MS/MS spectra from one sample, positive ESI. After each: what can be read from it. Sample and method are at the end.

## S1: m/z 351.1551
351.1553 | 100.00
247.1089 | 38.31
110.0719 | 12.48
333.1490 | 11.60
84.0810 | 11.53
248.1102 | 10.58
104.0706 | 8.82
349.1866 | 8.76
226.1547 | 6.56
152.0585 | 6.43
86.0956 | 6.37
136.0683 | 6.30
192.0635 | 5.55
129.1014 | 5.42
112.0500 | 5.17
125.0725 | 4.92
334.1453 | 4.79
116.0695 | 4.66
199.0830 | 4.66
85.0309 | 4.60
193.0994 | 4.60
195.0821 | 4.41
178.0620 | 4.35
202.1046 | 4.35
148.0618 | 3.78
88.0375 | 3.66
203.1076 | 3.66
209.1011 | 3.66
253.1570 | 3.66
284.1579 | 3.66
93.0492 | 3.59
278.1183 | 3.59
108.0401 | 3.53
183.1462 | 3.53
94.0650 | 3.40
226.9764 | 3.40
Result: Small ions: 116.0695 C5H10NO2+, 112.0500 C4H6N3O+, 104.0706 C4H10NO2+, 94.0650 C6H8N+, 86.0956 C5H12N+, 84.0810 C5H10N+. Possible markers: 86.0956 (leucine or isoleucine immonium), 84.0810 (lysine or pipecolate immonium). Formula: undetermined. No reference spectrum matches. It comes off at 2.1 min.

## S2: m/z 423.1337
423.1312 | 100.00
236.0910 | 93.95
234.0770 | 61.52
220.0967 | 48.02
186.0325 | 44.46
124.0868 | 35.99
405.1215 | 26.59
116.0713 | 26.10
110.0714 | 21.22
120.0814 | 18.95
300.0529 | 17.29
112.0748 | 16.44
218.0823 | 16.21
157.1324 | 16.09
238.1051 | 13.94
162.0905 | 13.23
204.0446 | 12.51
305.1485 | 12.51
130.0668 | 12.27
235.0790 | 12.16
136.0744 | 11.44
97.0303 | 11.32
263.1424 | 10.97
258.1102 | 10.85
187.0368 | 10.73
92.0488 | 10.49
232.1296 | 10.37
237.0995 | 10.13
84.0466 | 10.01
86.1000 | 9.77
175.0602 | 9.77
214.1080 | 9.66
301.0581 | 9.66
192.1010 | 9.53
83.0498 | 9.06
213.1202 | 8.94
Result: Mass differences fit H2O to 405.1215. Small ions: 120.0814 C8H10N+, 116.0713 C5H10NO2+, 92.0488 C6H6N+, 83.0498 C5H7O+. Possible markers: 120.0814 (phenylalanine immonium). Ranked ion formulas (unconfirmed): C18H23N4O6S+ (score 0.23, explains 96%). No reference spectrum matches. It comes off at 2.7 min.

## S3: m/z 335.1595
335.1591 | 100.00 "precursor"
231.1130 | 91.46 "C13H15N2O2+ (C4H8O3 lost)"
232.1162 | 13.92
120.0788 | 11.21
204.1023 | 10.81 "C12H14NO2+ (C5H9NO3 lost)"
216.1037 | 9.89
229.0938 | 8.22
243.1128 | 7.31 "C14H15N2O2+ (C3H8O3 lost)"
129.1030 | 6.67 "C6H13N2O+"
223.1074 | 6.56 "C11H15N2O3+ (C6H8O2 lost)"
174.0952 | 5.35
146.0619 | 5.12
317.1442 | 5.12
166.0882 | 4.83
189.1047 | 4.77
333.1475 | 4.77
241.0930 | 4.71
244.1152 | 4.20
198.0540 | 4.14
137.0529 | 3.97
82.0654 | 3.91 "C5H8N+"
241.1514 | 3.91
167.0817 | 3.85 "C8H11N2O2+ (C9H12O3 lost)"
156.0783 | 3.80
81.0346 | 3.62
220.1243 | 3.56
121.0821 | 3.51
84.0799 | 3.34
124.0865 | 3.28
153.0591 | 3.28
196.0421 | 3.22
314.1860 | 3.22
175.1207 | 3.16
201.1002 | 3.11
133.0497 | 2.99
210.1451 | 2.93
Result: Ion formula probably C17H23N2O5+. Estimated probability 0.56. It comes off at 2.5 min.
Candidates for C17H22N2O5 [M+H]+, with the chance of each: CC1(C)CCn2c(=O)c(OCC(O)C(O)CO)nc3cccc1c32, p=0.20; CC1(C)CCn2c(=O)c(=O)n(CC(O)C(O)CO)c3cccc1c32, p=0.05; not listed, p=0.75

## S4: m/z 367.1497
188.0707 | 100.00 "C11H10NO2+ (C6H13NO5 lost)"
144.0802 | 46.46 "C10H10N+"
229.0989 | 39.09
146.0596 | 35.74 "C9H8NO+"
156.0826 | 28.10
168.0813 | 26.37 "C12H10N+ (C5H13NO7 lost)"
130.0647 | 23.83 "C9H8N+"
332.1130 | 19.14 "C17H18NO6+ (H2O + NH3 lost)"
303.1337 | 15.26 "C16H19N2O4+ (CH2O2 + H2O lost)"
202.0863 | 15.12 "C12H12NO2+ (C5H11NO5 lost)"
147.0654 | 13.66
258.1150 | 12.99
176.9878 | 12.18
136.0658 | 12.05
87.1049 | 11.78
132.0775 | 11.78
212.0734 | 11.51
152.0556 | 10.85 "C4H10NO5+"
349.1379 | 9.77 "C17H21N2O6+ (H2O lost)"
152.9128 | 9.50
182.0586 | 9.37 "C12H8NO+ (C5H15NO6 lost)"
128.1065 | 9.23 "C7H14NO+"
183.0926 | 9.23 "C12H11N2+ (C5H12O7 lost)"
350.1389 | 9.10
98.0235 | 8.30 "C4H4NO2+"
131.0671 | 8.03
331.1301 | 7.90 "C17H19N2O5+ (2 H2O lost)"
174.0977 | 7.50
236.1148 | 7.50
188.0977 | 7.23
283.1028 | 7.23
131.0346 | 7.09 "C5H7O4+"
218.0664 | 7.09 "C8H12NO6+ (C9H11NO lost)"
127.0379 | 6.96 "C6H7O3+"
244.1013 | 6.96
313.2690 | 6.83
Result: [M+H]+ of C17H22N2O7; best candidate, uncertain: 1-beta-D-Glucopyranosyl-L-tryptophan, NC(Cc1cn(C2OC(CO)C(O)C(O)C2O)c2ccccc12)C(=O)O. Class: Nucleoside and nucleotide analogues. Estimated probability 0.66. It comes off at 1.3 min.
Candidates for C17H22N2O7 [M+H]+, with the chance of each: 1-beta-D-Glucopyranosyl-L-tryptophan, NC(Cc1cn(C2OC(CO)C(O)C(O)C2O)c2ccccc12)C(=O)O, p=0.66; Tryptophan 2-C-mannoside, NC(Cc1c(C2OC(CO)C(O)C(O)C2O)[nH]c2ccccc12)C(=O)O, p=0.09; not listed, p=0.25

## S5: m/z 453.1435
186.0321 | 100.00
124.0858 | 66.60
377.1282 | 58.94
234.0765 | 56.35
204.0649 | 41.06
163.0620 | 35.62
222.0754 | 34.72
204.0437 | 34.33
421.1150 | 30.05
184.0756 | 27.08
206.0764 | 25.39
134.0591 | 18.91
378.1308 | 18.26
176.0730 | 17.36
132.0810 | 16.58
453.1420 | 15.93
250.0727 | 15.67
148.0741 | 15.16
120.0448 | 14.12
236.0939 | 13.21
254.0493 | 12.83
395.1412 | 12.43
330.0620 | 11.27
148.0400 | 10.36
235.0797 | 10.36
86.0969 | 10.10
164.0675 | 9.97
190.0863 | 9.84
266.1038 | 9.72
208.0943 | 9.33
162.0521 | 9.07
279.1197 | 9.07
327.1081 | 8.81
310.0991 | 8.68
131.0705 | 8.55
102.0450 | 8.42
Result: Small ions: 132.0810 C9H10N+, 131.0705 C6H11O3+, 86.0969 C5H12N+. Ranked ion formulas (unconfirmed): C19H25N4O7S+ (score 0.14, explains 100%). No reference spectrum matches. It comes off at 3.5 min.

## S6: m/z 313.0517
186.0325 | 100.00
124.0871 | 63.72 "C6H10N3+ (C6H4ClNO2S lost)"
126.0099 | 42.99 "C6H5ClN+ (C6H9N3O2S lost)"
189.9731 | 33.81 "C6H5ClNO2S+ (C6H9N3 lost)"
313.0532 | 33.11 "precursor"
142.0047 | 31.59 "C6H5ClNO+ (C6H9N3OS lost)"
211.0633 | 27.00
211.0984 | 25.15 "C12H11N4+ (H3ClO2S lost)"
268.0955 | 17.38
204.0451 | 14.29
127.0188 | 12.98
191.9717 | 12.89
128.0076 | 10.15
229.0757 | 9.97 "C8H13N4O2S+ (C4HCl lost)"
122.0699 | 9.53
187.0346 | 9.53
140.0709 | 9.36 "C7H10NO2+ (C5H4ClN3S lost)"
238.0871 | 9.36
95.0855 | 9.00 "C7H11+"
165.0773 | 8.47 "C7H9N4O+ (C5H5ClOS lost)"
123.0805 | 7.77 "C8H11O+ (C4H3ClN4OS lost)"
143.0074 | 7.32
255.1544 | 7.24
239.0950 | 7.15
247.0808 | 7.15
212.1022 | 6.88
248.0725 | 6.88
170.0777 | 6.79
158.0876 | 6.71
300.0869 | 6.45
144.0058 | 6.09
217.0748 | 6.09
81.0334 | 5.12 "C5H5O+"
115.0894 | 4.86
196.0862 | 4.59 "C12H10N3+ (H4ClNO2S lost)"
106.0641 | 4.50 "C7H8N+"
Result: [M+H]+ of C12H13ClN4O2S; a weak lead is Cc1cc(C)nc(NS(=O)(=O)c2ccc(N)c(Cl)c2)n1 or something close to it. Estimated probability 0.50. It comes off at 3.5 min.
Candidates for C12H13ClN4O2S [M+H]+, with the chance of each: Cc1cc(C)nc(NS(=O)(=O)c2ccc(N)c(Cl)c2)n1, p=0.25; Cc1cc(C)nc(NS(=O)(=O)c2ccc(N)cc2Cl)n1, p=0.20; not listed, p=0.55

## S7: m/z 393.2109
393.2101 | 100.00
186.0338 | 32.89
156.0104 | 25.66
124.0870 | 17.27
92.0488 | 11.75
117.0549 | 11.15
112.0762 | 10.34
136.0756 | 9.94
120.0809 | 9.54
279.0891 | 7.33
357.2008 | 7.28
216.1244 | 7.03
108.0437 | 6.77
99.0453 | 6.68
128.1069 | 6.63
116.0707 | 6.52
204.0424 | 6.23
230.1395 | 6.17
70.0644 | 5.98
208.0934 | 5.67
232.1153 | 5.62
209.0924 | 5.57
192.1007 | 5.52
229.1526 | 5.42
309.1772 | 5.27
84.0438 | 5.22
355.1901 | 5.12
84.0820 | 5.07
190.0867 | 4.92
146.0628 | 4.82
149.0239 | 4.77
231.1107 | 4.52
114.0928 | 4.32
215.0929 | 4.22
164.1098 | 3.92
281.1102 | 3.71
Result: Small ions: 120.0809 C8H10N+, 117.0549 C5H9O3+, 116.0707 C5H10NO2+, 112.0762 C6H10NO+, 92.0488 C6H6N+, 84.0438 C4H6NO+, 70.0644 C4H8N+. Possible markers: 120.0809 (phenylalanine immonium), 84.0438 (glutamate or glutamine fragment), 70.0644 (proline immonium). Formula: undetermined. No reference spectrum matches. It comes off at 2.5 min.

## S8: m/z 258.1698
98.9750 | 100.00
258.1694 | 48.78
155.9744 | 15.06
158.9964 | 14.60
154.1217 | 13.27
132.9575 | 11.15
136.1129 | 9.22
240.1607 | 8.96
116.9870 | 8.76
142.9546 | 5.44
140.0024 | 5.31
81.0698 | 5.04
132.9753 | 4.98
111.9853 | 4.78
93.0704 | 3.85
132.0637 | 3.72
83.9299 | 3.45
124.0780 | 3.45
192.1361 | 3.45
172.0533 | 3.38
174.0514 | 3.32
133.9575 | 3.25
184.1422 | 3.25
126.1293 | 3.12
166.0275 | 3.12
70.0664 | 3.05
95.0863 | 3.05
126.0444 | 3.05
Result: Ion formula probably C13H24NO4+. Much of the strong signal is not assigned to this ion. It comes off at 3.2 min.

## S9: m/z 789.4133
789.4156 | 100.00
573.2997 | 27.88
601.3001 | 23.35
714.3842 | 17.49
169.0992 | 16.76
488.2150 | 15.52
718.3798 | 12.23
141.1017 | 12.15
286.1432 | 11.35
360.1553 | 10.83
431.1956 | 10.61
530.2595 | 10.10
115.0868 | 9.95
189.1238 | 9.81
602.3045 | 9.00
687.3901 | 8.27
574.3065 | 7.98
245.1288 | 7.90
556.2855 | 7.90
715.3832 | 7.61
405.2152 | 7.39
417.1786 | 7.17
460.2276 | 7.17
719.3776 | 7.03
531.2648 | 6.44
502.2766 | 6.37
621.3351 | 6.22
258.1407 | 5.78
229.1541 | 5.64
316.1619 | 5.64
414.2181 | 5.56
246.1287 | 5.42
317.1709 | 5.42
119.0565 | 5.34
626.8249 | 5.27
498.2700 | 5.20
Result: Mass differences fit C2H5NO2 to 714.3842. Small ions: 115.0868 C5H11N2O+. Formula: undetermined. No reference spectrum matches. It comes off at 3.5 min.

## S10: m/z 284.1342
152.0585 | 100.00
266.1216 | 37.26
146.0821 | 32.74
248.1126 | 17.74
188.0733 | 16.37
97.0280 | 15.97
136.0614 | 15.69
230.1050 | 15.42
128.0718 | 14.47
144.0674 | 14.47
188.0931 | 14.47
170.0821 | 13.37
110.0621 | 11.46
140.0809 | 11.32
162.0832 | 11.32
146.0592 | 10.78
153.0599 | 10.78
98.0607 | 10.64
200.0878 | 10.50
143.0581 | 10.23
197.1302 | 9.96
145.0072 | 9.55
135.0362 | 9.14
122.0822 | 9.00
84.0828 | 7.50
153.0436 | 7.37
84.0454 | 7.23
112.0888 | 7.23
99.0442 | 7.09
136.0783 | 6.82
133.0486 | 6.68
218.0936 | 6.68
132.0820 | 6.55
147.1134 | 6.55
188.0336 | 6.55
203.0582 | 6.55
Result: Ion formula probably C10H22NO8+. A better scan would help confirm this. It comes off at 0.8 min.

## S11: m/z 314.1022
282.0748 | 100.00 "C16H12NO4+ (CH4O lost)"
284.0911 | 92.14 "C16H14NO4+ (CH2O lost)"
268.0634 | 18.81
283.0811 | 18.76
198.0886 | 6.68
256.9674 | 5.05
136.0616 | 4.76
282.1496 | 4.59
282.0309 | 4.47
285.0954 | 4.24
299.0760 | 3.89
145.0222 | 3.78
228.1074 | 3.60
275.1141 | 3.60
132.0749 | 3.49
300.0903 | 3.43
270.0648 | 3.37
301.0898 | 3.25
153.0396 | 3.20
293.1339 | 3.20
154.0637 | 3.14
211.1207 | 3.14
142.0740 | 3.02
158.9976 | 3.02
159.0712 | 3.02
Result: Ion formula probably C17H16NO5+. Estimated probability 0.62. It comes off at 4.0 min.

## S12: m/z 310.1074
238.0868 | 100.00 "C15H12NO2+ (C3H4O2 lost)"
310.1049 | 50.00 "precursor"
282.0776 | 41.43 "C16H12NO4+ (C2H4 lost)"
210.0549 | 26.03 "C13H8NO2+ (C5H8O2 lost)"
136.0625 | 25.20
152.0583 | 24.07
210.0919 | 18.29 "C14H12NO+ (C4H4O3 lost)"
266.0786 | 14.98
239.0902 | 10.74
138.0504 | 10.53
120.0832 | 10.02
283.0793 | 9.71
131.0563 | 8.26
182.0604 | 7.64 "C12H8NO+ (C6H8O3 lost)"
170.0995 | 6.92
237.0761 | 6.92
308.1694 | 6.71
169.1006 | 6.61 "C13H13+ (C5H3NO4 lost)"
137.0675 | 6.40
260.1401 | 6.30
290.1628 | 5.89
135.0330 | 5.79
144.9747 | 5.79
213.1084 | 5.68
217.0937 | 5.58
154.0401 | 5.47
227.1756 | 5.47
209.9740 | 5.37
245.0633 | 5.37
144.0455 | 5.27
187.0032 | 5.27
148.0750 | 5.17 "C9H10NO+ (C9H6O3 lost)"
157.0877 | 5.06
278.1236 | 4.96
84.0467 | 4.86
119.0341 | 4.86 "C4H7O4+ (C14H9N lost)"
Result: C18H16NO4+; most likely C18H15NO4 as [M+H]+. No structure assigned. Estimated probability 0.79. It comes off at 3.1 min.
Candidates for C18H15NO4 [M+H]+, with the chance of each: Lunamarine, COc1ccc2c(=O)cc(-c3ccc4c(c3)OCO4)n(C)c2c1, p=0.15; ethyl 4-(1,3-dioxo-4H-isoquinolin-2-yl)benzoate, CCOC(=O)c1ccc(N2C(=O)Cc3ccccc3C2=O)cc1, p=0.05; not listed, p=0.80

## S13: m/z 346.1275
300.0863 | 100.00 "C16H14NO5+ (C2H6O lost)"
282.0751 | 42.24 "C16H12NO4+ (C2H8O2 lost)"
298.0704 | 30.35 "C16H12NO5+ (C2H8O lost)"
301.0891 | 19.25
299.0742 | 19.19
254.0809 | 11.08 "C15H12NO3+ (C3H8O3 lost)"
283.0787 | 7.37
280.0578 | 5.97
255.0846 | 3.73
136.0588 | 3.63
316.0801 | 3.31
Result: C18H20NO6+; most likely C18H19NO6 as [M+H]+. No structure assigned. Estimated probability 0.84. It comes off at 3.6 min.

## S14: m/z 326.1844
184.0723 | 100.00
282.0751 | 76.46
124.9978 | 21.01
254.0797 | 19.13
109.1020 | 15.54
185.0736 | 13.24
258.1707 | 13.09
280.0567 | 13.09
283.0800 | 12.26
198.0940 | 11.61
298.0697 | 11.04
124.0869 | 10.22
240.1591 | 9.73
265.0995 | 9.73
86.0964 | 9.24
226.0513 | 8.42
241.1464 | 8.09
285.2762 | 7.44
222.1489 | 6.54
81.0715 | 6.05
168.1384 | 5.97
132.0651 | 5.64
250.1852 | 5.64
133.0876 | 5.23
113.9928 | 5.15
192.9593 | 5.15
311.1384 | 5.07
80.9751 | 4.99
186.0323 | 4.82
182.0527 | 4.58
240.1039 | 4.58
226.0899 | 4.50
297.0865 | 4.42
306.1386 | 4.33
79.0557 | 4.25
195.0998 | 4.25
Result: Small ions: 132.0651 C5H10NO3+, 109.1020 C8H13+, 86.0964 C5H12N+. Formula: undetermined. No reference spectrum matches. It comes off at 4.2 min.

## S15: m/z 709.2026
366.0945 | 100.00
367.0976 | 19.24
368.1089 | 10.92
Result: Ranked ion formulas (unconfirmed): C25H41O23+ (score 0.42, explains 100%). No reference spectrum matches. It comes off at 3.8 min.

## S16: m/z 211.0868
211.0860 | 100.00 "precursor"
168.0683 | 52.20 "C11H8N2+•"
196.0628 | 31.57 "C12H8N2O+•"
183.0911 | 11.24 "C12H11N2+ (CO lost)"
141.0587 | 8.86
98.9747 | 8.33
140.9580 | 7.57
139.1230 | 6.92
198.7745 | 6.59
182.0864 | 6.38
77.0395 | 5.84 "C6H5+ (C7H6N2O lost)"
96.0433 | 5.73 "C5H6NO+ (C8H5N lost)"
102.9707 | 5.73
115.0440 | 5.73
169.0709 | 5.73
127.0432 | 5.19
188.1026 | 4.97
143.0797 | 4.86
192.0989 | 4.76
86.0972 | 4.54
110.0687 | 4.43
198.0688 | 4.43
129.1010 | 4.32
130.9629 | 4.22
Result: C13H11N2O+; most likely C13H10N2O as [M+H]+. No structure assigned. Estimated probability 0.89. It comes off at 1.3 min.
Candidates, with the chance of each: Pyocyanin, C[n+]1c2ccccc2nc2c([O-])cccc21 as [M+H]+, p=0.14; C[n+]1c2ccccc2nc2cc(O)ccc21 as [M]+, p=0.07; 2-Methoxyphenazine, COc1ccc2nc3ccccc3nc2c1 as [M+H]+, p=0.04; not listed, p=0.75

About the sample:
MS platform: impact
Run details: setting: static 24-well plate, 37 C; time: 72 h; medium: Soothill artificial sputum medium; run type: medium control
Project: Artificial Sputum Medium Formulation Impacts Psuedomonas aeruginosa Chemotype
